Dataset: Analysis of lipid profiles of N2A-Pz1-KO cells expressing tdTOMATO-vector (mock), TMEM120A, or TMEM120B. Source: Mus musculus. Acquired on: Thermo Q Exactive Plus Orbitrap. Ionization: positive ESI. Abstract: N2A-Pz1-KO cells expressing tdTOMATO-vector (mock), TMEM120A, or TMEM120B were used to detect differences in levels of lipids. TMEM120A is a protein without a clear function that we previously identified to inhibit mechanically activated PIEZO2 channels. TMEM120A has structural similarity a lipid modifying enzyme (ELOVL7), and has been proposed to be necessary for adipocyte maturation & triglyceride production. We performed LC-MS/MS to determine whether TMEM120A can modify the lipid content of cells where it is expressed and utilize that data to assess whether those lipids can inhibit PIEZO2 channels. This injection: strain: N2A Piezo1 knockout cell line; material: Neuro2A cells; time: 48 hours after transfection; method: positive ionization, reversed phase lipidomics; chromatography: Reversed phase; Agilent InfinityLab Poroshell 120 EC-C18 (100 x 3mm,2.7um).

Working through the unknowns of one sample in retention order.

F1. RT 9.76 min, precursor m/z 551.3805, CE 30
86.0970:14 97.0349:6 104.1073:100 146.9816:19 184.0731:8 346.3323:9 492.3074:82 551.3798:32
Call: Low-mass fragments fit 104.1073 C5H14NO+, 86.0970 C5H12N+. Possible markers: 104.1073 (choline). Formula: undetermined. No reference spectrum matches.

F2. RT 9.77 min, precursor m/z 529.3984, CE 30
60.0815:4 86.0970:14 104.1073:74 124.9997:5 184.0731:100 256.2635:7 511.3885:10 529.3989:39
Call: Precursor loses H2O to 511.3885. Ranked ion formulas (unconfirmed): C32H53N2O4+ (70% of fragment height). Top candidate: [M+H]+ of C32H52N2O4. Under C32H53N2O4+: assigned ions: 256.2635 C16H34NO+, 104.1073 C5H14NO+, 86.0970 C5H12N+, 60.0815 C3H10N+. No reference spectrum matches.

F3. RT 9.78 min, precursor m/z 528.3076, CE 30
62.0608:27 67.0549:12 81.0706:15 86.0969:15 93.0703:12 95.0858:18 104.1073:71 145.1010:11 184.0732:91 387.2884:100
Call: Ion formula probably C27H47NO7P+.
Peak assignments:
- 62.0608 C2H8NO+
- 67.0549 C5H7+
- 81.0706 C6H9+
- 86.0969 C5H12N+
- 93.0703 C7H9+
- 95.0858 C7H11+
- 104.1073 C5H14NO+
- 145.1010 C11H13+
- 184.0732 C5H15NO4P+

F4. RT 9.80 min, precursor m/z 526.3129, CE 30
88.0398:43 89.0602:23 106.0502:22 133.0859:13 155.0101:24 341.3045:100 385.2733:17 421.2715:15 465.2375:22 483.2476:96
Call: The ion is C24H49NO9P+. The spectrum may be mixed.

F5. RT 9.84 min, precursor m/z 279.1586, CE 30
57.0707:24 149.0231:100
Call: Ion C16H23O4+, likely [M+H]+ of C16H22O4; structure open.
Peak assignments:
- 57.0707 C4H9+
- 149.0231 C8H5O3+
Ranked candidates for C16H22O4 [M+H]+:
- Dibutyl phthalate, CCCCOC(=O)c1ccccc1C(=O)OCCCC, p=30%
- Diisobutyl phthalate, CC(C)COC(=O)c1ccccc1C(=O)OCC(C)C, p=11%
- something else, p=59%

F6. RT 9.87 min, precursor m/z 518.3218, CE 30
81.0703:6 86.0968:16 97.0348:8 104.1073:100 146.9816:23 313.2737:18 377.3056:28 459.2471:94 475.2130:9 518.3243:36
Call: Probably LPC 16:0, C24H50NO7P, as [M+Na]+.
Peak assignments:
- 81.0703 C6H9+
- 86.0968 C5H12N+
- 104.1073 C5H14NO+
- 146.9816 C2H5NaO4P+
- 313.2737 C19H37O3+
- 518.3243 C24H50NNaO7P+ (precursor)

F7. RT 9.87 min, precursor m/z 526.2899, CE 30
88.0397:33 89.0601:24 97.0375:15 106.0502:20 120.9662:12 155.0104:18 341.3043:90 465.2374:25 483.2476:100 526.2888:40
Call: Ion formula probably C25H46NNaO7P+. The spectrum may be mixed.

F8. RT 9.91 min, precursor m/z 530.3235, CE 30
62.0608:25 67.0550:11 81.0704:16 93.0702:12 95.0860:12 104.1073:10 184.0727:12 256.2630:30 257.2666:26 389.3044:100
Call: The ion is C27H49NO7P+.

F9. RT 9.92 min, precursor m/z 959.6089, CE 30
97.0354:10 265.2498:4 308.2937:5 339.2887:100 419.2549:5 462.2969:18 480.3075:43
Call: Ion formula probably C46H93N2O14P2+.

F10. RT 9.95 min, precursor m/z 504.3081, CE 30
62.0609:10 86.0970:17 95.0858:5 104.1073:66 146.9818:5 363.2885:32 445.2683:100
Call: Ion formula probably C25H47NO7P+.

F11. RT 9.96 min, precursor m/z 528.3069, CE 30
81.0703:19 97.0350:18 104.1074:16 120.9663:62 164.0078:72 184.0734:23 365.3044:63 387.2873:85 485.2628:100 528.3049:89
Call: The ion is C25H48NNaO7P+. Likely class: Glycerophospholipids.
Peak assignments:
- 81.0703 C6H9+
- 104.1074 C5H14NO+
- 164.0078 C2H8NNaO4P+
- 365.3044 C21H42NaO3+
- 387.2873 C23H40NaO3+
- 528.3049 C25H48NNaO7P+ (precursor)

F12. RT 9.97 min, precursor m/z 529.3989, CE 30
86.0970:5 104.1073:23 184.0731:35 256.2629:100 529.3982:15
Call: Low-mass fragments fit 104.1073 C5H14NO+, 86.0970 C5H12N+. Possible markers: 104.1073 (choline). Formula: undetermined. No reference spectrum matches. The spectrum may be mixed.

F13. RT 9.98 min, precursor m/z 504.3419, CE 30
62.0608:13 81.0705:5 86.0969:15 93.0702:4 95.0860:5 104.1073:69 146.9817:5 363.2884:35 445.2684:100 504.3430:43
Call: The ion is C24H52NNaO6P+. Likely class: Glycerophospholipids. The spectrum may be mixed.
Peak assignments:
- 62.0608 C2H8NO+
- 81.0705 C6H9+
- 86.0969 C5H12N+
- 93.0702 C7H9+
- 95.0860 C7H11+
- 104.1073 C5H14NO+
- 146.9817 C2H5NaO4P+
- 504.3430 C24H52NNaO6P+ (precursor)

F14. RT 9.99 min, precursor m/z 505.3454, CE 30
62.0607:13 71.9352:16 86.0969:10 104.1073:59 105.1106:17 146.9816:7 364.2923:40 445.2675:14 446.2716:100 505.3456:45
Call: The ion is C24H52NNaO6P+. The selected precursor is its M+1 isotope peak.

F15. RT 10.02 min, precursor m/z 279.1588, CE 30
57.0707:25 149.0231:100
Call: Ion C16H23O4+, likely [M+H]+ of C16H22O4; structure open. Likely class: Benzene and substituted derivatives.
Peak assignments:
- 57.0707 C4H9+
- 149.0231 C8H5O3+
Ranked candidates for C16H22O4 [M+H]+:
- Dibutyl phthalate, CCCCOC(=O)c1ccccc1C(=O)OCCCC, p=30%
- Diisobutyl phthalate, CC(C)COC(=O)c1ccccc1C(=O)OCC(C)C, p=11%
- something else, p=59%

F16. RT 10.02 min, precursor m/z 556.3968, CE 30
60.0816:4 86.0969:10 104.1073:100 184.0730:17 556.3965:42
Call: Ion formula probably C27H59NO8P+. Likely class: Glycerophospholipids. Another ion of the same compound would help confirm this.
Peak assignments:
- 60.0816 C3H10N+
- 86.0969 C5H12N+
- 104.1073 C5H14NO+
- 184.0730 C5H15NO4P+
- 556.3965 C27H59NO8P+ (precursor)

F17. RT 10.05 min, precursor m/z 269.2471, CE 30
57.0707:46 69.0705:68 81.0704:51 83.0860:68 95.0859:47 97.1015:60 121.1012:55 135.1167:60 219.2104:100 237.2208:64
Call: The ion is C17H33O2+. Likely class: Fatty Acyls.
Peak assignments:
- 57.0707 C4H9+
- 69.0705 C5H9+
- 81.0704 C6H9+
- 83.0860 C6H11+
- 95.0859 C7H11+
- 97.1015 C7H13+
- 121.1012 C9H13+
- 135.1167 C10H15+
- 219.2104 C16H27+

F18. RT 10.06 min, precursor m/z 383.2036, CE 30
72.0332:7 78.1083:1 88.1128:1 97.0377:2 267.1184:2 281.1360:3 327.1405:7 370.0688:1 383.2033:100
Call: The ion is C18H32NaO7+. This scan alone may not settle the call.

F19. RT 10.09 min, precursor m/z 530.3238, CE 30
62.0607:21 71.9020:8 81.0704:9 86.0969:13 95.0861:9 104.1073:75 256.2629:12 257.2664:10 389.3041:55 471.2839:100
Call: The ion is C27H49NO7P+.

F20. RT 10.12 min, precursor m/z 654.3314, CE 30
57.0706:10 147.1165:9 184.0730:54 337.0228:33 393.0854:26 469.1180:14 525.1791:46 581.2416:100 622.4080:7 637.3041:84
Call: Ion formula probably C33H54NO8P2+.

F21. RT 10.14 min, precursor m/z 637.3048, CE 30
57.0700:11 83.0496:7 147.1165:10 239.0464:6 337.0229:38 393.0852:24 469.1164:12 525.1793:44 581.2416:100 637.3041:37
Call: Ion formula probably C33H51O8P2+.

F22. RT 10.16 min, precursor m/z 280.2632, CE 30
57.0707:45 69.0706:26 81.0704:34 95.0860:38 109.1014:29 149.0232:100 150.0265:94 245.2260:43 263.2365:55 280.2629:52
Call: Ion formula probably C18H34NO+.

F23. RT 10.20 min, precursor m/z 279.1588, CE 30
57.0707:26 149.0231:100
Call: Ion C16H23O4+, likely [M+H]+ of C16H22O4; structure open. Likely class: Benzene and substituted derivatives.
Peak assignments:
- 57.0707 C4H9+
- 149.0231 C8H5O3+
Ranked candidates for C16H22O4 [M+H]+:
- Dibutyl phthalate, CCCCOC(=O)c1ccccc1C(=O)OCCCC, p=30%
- Diisobutyl phthalate, CC(C)COC(=O)c1ccccc1C(=O)OCC(C)C, p=11%
- something else, p=59%

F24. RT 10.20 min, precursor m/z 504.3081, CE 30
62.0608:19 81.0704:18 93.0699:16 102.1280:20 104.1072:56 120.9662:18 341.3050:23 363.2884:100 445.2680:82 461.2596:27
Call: Ion formula probably C25H47NO7P+.

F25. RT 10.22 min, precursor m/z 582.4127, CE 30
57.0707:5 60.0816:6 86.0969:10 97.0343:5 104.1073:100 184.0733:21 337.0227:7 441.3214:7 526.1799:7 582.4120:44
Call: Ion C29H61NO8P+, likely [M+H]+ of C29H60NO8P; structure open.
Peak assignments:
- 57.0707 C4H9+
- 60.0816 C3H10N+
- 86.0969 C5H12N+
- 104.1073 C5H14NO+
- 184.0733 C5H15NO4P+
- 582.4120 C29H61NO8P+ (precursor)
Ranked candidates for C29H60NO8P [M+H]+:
- CCCCCCCCCCCCCCCCOCC(COP(=O)([O-])OCC[N+](C)(C)C)OCCCCC(=O)O, p=17%
- CCCCCCCCCCCCCCCCC(O)C(COP(=O)([O-])OCC[N+](C)(C)C)OCCCCC(=O)O, p=9%
- CCCCCCCCCCCCCCCCCCOC1C(COP(=O)([O-])OCC[N+](C)(C)C)OC(OC)C1O, p=6%
- CCCCCCCCCCCCCCCCCCOC1C(OC)OC(COP(=O)([O-])OCC[N+](C)(C)C)C1O, p=5%
- something else, p=63%

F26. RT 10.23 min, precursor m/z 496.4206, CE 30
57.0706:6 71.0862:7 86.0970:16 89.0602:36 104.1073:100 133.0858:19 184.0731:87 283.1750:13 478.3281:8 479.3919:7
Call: Low-mass fragments fit 133.0858 C6H13O3+, 104.1073 C5H14NO+, 89.0602 C4H9O2+, 86.0970 C5H12N+. Possible markers: 133.0858 (polyethylene glycol unit), 104.1073 (choline), 89.0602 (polyethylene glycol unit). Formula: undetermined. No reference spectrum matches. The spectrum may be mixed.

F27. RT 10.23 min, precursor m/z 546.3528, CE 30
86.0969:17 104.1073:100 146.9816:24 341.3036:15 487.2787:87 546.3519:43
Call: Ion C26H54NNaO7P+, likely [M+Na]+ of C26H54NO7P; structure open. Likely class: Glycerophospholipids.
Peak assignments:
- 86.0969 C5H12N+
- 104.1073 C5H14NO+
- 146.9816 C2H5NaO4P+
- 546.3519 C26H54NNaO7P+ (precursor)

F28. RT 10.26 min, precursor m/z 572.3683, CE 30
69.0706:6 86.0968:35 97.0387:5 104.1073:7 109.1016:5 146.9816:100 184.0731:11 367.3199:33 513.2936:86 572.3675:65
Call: Ion C28H56NNaO7P+, likely [M+Na]+ of C28H56NO7P; structure open. Likely class: Glycerophospholipids.
Peak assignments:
- 69.0706 C5H9+
- 86.0968 C5H12N+
- 104.1073 C5H14NO+
- 109.1016 C8H13+
- 146.9816 C2H5NaO4P+
- 367.3199 C21H44NaO3+
- 572.3675 C28H56NNaO7P+ (precursor)

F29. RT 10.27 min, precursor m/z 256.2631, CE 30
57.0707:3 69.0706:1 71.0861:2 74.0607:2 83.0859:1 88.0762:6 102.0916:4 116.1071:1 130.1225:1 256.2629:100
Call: [M+H]+ of C16H33NO; probably Palmitamide, CCCCCCCCCCCCCCCC(N)=O or a near isomer. Likely class: Fatty Acyls.
Peak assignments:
- 57.0707 C4H9+
- 69.0706 C5H9+
- 71.0861 C5H11+
- 74.0607 C3H8NO+
- 83.0859 C6H11+
- 88.0762 C4H10NO+
- 102.0916 C5H12NO+
- 116.1071 C6H14NO+
- 130.1225 C7H16NO+
- 256.2629 C16H34NO+ (precursor)
Ranked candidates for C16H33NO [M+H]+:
- Palmitamide, CCCCCCCCCCCCCCCC(N)=O, p=88%
- something else, p=12%

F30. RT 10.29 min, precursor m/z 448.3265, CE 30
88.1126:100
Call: Low-mass fragments fit 88.1126 C5H14N+. Ranked ion formulas (unconfirmed): C23H46NO7+ (85% of fragment height). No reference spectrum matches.
